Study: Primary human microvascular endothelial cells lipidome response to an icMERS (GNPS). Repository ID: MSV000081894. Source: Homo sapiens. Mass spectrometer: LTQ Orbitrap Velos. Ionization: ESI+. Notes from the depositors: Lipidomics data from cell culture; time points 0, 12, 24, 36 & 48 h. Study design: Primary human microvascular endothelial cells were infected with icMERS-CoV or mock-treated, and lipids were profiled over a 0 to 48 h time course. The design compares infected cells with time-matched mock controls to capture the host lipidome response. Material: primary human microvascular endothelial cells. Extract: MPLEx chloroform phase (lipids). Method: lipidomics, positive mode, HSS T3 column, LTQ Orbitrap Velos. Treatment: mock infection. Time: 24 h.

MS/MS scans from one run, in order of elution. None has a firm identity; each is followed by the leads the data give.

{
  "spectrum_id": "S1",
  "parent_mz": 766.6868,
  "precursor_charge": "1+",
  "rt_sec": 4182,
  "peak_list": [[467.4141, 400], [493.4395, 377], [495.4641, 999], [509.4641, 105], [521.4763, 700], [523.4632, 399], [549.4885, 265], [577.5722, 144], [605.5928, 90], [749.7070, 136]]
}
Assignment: Ion formula C47H92NO6+; adduct and structure open.

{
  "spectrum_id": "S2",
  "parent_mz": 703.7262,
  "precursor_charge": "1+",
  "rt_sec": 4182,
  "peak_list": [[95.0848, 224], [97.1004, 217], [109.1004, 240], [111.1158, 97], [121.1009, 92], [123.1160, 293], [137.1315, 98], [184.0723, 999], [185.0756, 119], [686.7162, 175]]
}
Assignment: Low-mass fragments fit 137.1315 C10H17+, 123.1160 C9H15+, 121.1009 C9H13+, 111.1158 C8H15+, 109.1004 C8H13+, 97.1004 C7H13+, 95.0848 C7H11+.

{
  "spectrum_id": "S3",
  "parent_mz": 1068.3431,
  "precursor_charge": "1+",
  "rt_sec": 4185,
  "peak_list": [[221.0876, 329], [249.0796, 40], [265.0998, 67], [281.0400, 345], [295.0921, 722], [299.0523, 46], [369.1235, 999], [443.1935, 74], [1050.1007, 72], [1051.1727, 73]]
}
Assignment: Likely siloxane background ion. This scan alone may not settle the call. Confidence 0.93.

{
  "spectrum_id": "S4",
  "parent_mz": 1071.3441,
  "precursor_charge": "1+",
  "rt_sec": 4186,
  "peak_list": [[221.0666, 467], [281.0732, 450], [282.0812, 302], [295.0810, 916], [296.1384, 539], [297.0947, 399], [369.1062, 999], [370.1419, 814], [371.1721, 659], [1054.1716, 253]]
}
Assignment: Likely siloxane background ion. This scan alone may not settle the call. Confidence 0.93.

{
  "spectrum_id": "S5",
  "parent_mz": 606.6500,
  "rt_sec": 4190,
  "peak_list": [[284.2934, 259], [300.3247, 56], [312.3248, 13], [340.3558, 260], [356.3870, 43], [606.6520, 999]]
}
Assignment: Tentative composition C41H84NO+. Confidence 0.67.
Annotated peaks: 284.2934 C18H38NO+; 300.3247 C19H42NO+; 312.3248 C20H42NO+; 340.3558 C22H46NO+; 356.3870 C23H50NO+; 606.6520 C41H84NO+ precursor
Ranked candidates for C41H83NO [M+H]+: 0.07 CCCCCCCCCCCCCCCCCCCCCC(=O)NCCCCCCCCCCCCCCCCCCC (in silico); 0.05 CCCCCCCCCCCCCCCCCCCCCCCNC(=O)CCCCCCCCCCCCCCCCC (in silico); 0.88 not listed

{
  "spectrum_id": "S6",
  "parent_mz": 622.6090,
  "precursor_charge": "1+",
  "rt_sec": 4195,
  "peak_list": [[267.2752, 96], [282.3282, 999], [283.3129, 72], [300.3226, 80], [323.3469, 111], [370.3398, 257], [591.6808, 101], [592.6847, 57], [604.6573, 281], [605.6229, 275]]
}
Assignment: Tentative composition C40H80NO3+.

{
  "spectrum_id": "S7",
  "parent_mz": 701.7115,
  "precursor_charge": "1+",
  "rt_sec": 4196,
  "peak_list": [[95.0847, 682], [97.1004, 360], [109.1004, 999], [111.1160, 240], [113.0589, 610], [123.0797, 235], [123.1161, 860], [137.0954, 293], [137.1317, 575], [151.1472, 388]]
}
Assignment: Tentative composition C48H93O2+. This scan alone may not settle the call. Confidence 0.80.
Annotated peaks: 95.0847 C7H11+; 97.1004 C7H13+; 109.1004 C8H13+; 111.1160 C8H15+; 113.0589 C6H9O2+; 123.0797 C8H11O+; 123.1161 C9H15+; 137.0954 C9H13O+; 137.1317 C10H17+; 151.1472 C11H19+

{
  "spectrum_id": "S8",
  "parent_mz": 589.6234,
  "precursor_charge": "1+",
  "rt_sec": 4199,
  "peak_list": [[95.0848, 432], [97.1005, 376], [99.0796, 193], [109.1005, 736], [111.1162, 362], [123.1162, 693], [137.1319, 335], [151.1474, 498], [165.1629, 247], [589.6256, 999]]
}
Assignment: Tentative composition C41H81O+. Confidence 0.52.
Annotated peaks: 95.0848 C7H11+; 97.1005 C7H13+; 99.0796 C6H11O+; 109.1005 C8H13+; 111.1162 C8H15+; 123.1162 C9H15+; 137.1319 C10H17+; 151.1474 C11H19+; 165.1629 C12H21+; 589.6256 C41H81O+ precursor

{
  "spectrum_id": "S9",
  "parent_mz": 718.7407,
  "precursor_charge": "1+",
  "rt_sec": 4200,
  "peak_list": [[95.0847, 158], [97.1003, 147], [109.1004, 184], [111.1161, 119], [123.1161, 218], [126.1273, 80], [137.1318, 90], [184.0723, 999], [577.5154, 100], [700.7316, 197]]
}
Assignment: Precursor loses H2O to 700.7316. Low-mass fragments fit 137.1318 C10H17+, 126.1273 C8H16N+, 123.1161 C9H15+, 111.1161 C8H15+, 109.1004 C8H13+, 97.1003 C7H13+, 95.0847 C7H11+.

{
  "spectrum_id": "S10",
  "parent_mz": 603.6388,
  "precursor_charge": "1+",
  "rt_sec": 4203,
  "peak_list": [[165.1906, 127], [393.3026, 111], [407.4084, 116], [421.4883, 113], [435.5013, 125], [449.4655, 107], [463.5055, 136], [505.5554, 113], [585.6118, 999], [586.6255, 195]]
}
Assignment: Tentative composition C42H83O+. This scan alone may not settle the call.

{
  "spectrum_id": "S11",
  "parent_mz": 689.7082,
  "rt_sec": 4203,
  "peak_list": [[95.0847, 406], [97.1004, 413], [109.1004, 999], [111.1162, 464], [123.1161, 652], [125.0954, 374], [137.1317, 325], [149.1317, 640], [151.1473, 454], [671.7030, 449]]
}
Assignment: Low-mass fragments fit 151.1473 C11H19+, 149.1317 C11H17+, 137.1317 C10H17+, 125.0954 C8H13O+, 123.1161 C9H15+, 111.1162 C8H15+, 109.1004 C8H13+, 97.1004 C7H13+, 95.0847 C7H11+.

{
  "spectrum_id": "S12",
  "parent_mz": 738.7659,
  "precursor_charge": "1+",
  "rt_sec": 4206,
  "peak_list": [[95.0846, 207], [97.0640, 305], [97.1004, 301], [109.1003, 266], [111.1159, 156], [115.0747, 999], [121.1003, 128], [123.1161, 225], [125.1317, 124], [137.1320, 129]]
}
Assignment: Ranked ion formulas (unconfirmed): C48H100NO3+ 0.50. Under C48H100NO3+: fragment formulas: 137.1320 C10H17+, 125.1317 C9H17+, 123.1161 C9H15+, 121.1003 C9H13+, 115.0747 C6H11O2+, 111.1159 C8H15+, 109.1003 C8H13+, 97.1004 C7H13+, 97.0640 C6H9O+, 95.0846 C7H11+.

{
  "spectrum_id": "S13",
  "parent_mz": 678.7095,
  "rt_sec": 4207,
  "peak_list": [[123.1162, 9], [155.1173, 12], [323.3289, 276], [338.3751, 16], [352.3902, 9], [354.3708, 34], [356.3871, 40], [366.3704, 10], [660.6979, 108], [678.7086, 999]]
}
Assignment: Tentative composition C45H92NO2+. Confidence 0.79.
Annotated peaks: 323.3289 C22H43O+; 338.3751 C23H48N+; 354.3708 C23H48NO+; 356.3871 C23H50NO+; 660.6979 C45H90NO+ loss of H2O; 678.7086 C45H92NO2+ precursor

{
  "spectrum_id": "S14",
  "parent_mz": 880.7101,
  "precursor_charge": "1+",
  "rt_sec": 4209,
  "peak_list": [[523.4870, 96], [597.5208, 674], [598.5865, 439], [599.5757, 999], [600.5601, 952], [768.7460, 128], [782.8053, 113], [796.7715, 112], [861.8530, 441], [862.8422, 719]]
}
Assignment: Tentative composition C52H99NO7P+.

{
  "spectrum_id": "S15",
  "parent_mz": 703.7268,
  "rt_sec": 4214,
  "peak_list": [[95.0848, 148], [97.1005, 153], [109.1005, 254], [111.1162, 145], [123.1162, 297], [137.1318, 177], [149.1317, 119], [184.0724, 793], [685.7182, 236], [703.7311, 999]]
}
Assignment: Precursor loses H2O to 685.7182. Low-mass fragments fit 149.1317 C11H17+, 137.1318 C10H17+, 123.1162 C9H15+, 111.1162 C8H15+, 109.1005 C8H13+, 97.1005 C7H13+, 95.0848 C7H11+.

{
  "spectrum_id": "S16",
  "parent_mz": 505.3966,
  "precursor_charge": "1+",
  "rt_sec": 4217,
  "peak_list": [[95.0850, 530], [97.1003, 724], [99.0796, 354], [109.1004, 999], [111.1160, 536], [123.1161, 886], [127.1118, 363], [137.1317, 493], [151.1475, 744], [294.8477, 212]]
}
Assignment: Low-mass fragments fit 151.1475 C11H19+, 137.1317 C10H17+, 123.1161 C9H15+, 111.1160 C8H15+, 109.1004 C8H13+, 99.0796 C6H11O+, 97.1003 C7H13+, 95.0850 C7H11+.

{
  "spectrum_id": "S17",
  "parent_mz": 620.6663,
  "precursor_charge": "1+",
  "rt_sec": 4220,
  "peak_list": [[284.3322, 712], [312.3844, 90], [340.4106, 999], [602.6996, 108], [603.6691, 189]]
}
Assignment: Tentative composition C42H86NO+. This scan alone may not settle the call.

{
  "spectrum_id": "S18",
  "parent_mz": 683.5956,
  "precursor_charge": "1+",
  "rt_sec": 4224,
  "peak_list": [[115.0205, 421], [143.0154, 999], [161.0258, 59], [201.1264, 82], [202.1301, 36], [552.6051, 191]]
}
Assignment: Likely formula C42H82O4S ([M+H]+, ion C42H83O4S+). Confidence 0.73.
Annotated peaks: 115.0205 C5H7OS+; 143.0154 C6H7O2S+; 161.0258 C6H9O3S+; 201.1264 C14H17O+
Ranked candidates for C42H82O4S [M+H]+: 0.45 octadecyl 3-(3-octadecoxy-3-oxopropyl)sulfanylpropanoate, CCCCCCCCCCCCCCCCCCOC(=O)CCSCCC(=O)OCCCCCCCCCCCCCCCCCC; 0.04 CC(C)CCCCCCCCCCCCCCCOC(=O)CCSCCC(=O)OCCCCCCCCCCCCCCCC(C)C; 0.51 not listed

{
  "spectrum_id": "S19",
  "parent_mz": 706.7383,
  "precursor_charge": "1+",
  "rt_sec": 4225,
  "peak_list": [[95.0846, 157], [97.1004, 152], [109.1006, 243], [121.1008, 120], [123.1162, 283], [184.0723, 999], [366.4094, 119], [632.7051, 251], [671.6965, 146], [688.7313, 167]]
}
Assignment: Low-mass fragments fit 123.1162 C9H15+, 121.1008 C9H13+, 109.1006 C8H13+, 97.1004 C7H13+, 95.0846 C7H11+.

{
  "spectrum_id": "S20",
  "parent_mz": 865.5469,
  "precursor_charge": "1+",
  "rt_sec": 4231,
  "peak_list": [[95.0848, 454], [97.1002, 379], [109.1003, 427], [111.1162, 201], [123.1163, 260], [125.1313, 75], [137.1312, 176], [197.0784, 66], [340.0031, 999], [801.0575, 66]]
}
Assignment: Low-mass fragments fit 137.1312 C10H17+, 125.1313 C9H17+, 123.1163 C9H15+, 111.1162 C8H15+, 109.1003 C8H13+, 97.1002 C7H13+, 95.0848 C7H11+.

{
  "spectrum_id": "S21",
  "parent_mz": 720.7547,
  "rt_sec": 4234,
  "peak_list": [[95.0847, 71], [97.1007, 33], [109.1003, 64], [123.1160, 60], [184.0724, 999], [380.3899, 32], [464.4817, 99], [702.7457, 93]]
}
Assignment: Low-mass fragments fit 123.1160 C9H15+, 109.1003 C8H13+, 95.0847 C7H11+.

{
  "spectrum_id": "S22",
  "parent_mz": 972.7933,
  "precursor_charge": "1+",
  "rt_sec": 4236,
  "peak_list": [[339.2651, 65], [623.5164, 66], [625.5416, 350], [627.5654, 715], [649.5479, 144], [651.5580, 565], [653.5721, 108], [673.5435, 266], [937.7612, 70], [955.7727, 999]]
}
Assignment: Tentative composition C63H106NO6+. Confidence 0.82.
Annotated peaks: 339.2651 C24H35O+; 623.5164 C45H67O+; 625.5416 C41H71NO3+•; 627.5654 C42H75O3+; 653.5721 C43H75NO3+•; 937.7612 C63H101O5+ loss of H2O + NH3; 955.7727 C63H103O6+ loss of NH3

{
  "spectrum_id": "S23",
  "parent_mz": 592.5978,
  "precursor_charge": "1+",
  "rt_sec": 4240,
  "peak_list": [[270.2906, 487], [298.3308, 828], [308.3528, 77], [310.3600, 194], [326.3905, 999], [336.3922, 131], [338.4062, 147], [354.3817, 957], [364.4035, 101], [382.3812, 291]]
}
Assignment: Tentative composition C39H78NO2+. This scan alone may not settle the call.

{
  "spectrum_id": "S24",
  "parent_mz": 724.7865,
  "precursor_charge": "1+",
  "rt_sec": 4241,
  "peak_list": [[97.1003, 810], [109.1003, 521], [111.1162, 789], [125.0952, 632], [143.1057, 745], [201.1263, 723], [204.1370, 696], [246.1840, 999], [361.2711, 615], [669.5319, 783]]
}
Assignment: Low-mass fragments fit 143.1057 C8H15O2+, 125.0952 C8H13O+, 111.1162 C8H15+, 109.1003 C8H13+, 97.1003 C7H13+.

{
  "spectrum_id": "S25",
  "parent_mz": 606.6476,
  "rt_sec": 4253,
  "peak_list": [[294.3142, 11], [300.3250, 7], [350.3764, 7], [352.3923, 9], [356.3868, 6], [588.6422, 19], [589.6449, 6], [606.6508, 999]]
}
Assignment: Tentative composition C41H84NO+. Confidence 0.61.
Annotated peaks: 294.3142 C20H40N+; 300.3250 C19H42NO+; 350.3764 C24H48N+; 352.3923 C24H50N+; 356.3868 C23H50NO+; 588.6422 C41H82N+ loss of H2O; 606.6508 C41H84NO+ precursor
Ranked candidates for C41H83NO [M+H]+: 0.19 CCCCCCCCC=CCCCCCCCC[N+](C)([O-])CCCCCCCCCCCCCCCCCCCCCC (in silico); 0.81 not listed

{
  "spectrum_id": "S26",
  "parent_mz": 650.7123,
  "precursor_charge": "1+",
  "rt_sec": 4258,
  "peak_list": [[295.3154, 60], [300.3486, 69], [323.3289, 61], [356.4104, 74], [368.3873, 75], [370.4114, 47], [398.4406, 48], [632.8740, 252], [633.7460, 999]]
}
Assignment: Tentative composition C44H92NO+. This scan alone may not settle the call.

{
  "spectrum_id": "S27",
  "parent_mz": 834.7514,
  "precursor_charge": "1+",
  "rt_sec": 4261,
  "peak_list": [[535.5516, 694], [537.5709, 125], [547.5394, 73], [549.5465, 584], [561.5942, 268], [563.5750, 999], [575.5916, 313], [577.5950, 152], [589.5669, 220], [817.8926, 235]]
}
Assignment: Ion formula C52H100NO6+; adduct and structure open. This scan alone may not settle the call. Confidence 0.92.
Annotated peaks: 547.5394 C37H71O2+; 561.5942 C39H77O+; 563.5750 C38H75O2+

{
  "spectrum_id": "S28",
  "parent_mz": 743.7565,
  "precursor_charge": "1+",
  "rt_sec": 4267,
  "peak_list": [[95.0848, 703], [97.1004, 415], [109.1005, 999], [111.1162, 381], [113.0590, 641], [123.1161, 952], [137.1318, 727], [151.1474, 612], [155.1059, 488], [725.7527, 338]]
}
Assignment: Ranked ion formulas (unconfirmed): C51H99O2+ 0.57. Top candidate: [M+H]+ of C51H98O2. Under C51H99O2+: assigned ions: 155.1059 C9H15O2+, 151.1474 C11H19+, 137.1318 C10H17+, 123.1161 C9H15+, 113.0590 C6H9O2+, 111.1162 C8H15+, 109.1005 C8H13+, 97.1004 C7H13+, 95.0848 C7H11+.

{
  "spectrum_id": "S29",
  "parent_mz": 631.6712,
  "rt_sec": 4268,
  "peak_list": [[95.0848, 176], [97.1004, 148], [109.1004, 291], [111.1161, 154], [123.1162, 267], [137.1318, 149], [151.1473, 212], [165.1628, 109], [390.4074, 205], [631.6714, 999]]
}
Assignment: Tentative composition C44H87O+. Confidence 0.59.
Annotated peaks: 95.0848 C7H11+; 97.1004 C7H13+; 109.1004 C8H13+; 111.1161 C8H15+; 123.1162 C9H15+; 137.1318 C10H17+; 151.1473 C11H19+; 165.1628 C12H21+; 631.6714 C44H87O+ precursor

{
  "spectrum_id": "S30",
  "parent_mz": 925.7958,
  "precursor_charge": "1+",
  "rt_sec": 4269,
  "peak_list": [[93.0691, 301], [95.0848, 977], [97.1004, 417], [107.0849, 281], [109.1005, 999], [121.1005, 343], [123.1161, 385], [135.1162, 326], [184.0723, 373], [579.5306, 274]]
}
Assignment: Low-mass fragments fit 135.1162 C10H15+, 123.1161 C9H15+, 121.1005 C9H13+, 109.1005 C8H13+, 107.0849 C8H11+, 97.1004 C7H13+, 95.0848 C7H11+, 93.0691 C7H9+.

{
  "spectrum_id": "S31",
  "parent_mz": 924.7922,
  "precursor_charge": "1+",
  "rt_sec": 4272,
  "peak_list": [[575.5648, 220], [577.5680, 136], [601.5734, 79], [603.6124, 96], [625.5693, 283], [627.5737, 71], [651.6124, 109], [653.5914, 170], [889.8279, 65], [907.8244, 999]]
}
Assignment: Tentative composition C59H106NO6+. This scan alone may not settle the call. Much of the strong signal is not assigned to this ion.

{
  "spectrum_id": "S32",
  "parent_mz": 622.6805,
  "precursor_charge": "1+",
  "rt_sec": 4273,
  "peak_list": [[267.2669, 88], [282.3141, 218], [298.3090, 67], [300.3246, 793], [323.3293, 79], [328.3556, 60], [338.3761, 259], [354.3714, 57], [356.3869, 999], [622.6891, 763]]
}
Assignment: Ranked ion formulas (unconfirmed): C42H88NO+ 0.82. Under C42H88NO+: fragment formulas: 356.3869 C23H50NO+, 354.3714 C23H48NO+, 338.3761 C23H48N+, 328.3556 C21H46NO+, 323.3293 C22H43O+, 300.3246 C19H42NO+, 298.3090 C19H40NO+, 282.3141 C19H40N+, 267.2669 C18H35O+.

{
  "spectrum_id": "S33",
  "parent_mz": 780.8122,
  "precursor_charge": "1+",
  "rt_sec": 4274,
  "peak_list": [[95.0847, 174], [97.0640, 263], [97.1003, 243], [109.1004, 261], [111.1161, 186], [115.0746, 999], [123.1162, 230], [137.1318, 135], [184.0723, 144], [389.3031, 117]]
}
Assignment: Low-mass fragments fit 137.1318 C10H17+, 123.1162 C9H15+, 115.0746 C6H11O2+, 111.1161 C8H15+, 109.1004 C8H13+, 97.1003 C7H13+, 97.0640 C6H9O+, 95.0847 C7H11+.

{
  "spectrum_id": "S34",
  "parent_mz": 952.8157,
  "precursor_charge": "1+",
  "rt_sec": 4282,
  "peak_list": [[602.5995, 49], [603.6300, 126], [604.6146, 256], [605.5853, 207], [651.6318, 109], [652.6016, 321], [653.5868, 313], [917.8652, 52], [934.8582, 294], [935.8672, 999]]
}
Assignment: Tentative composition C61H108NO6+. The selected precursor is its M+2 isotope peak.
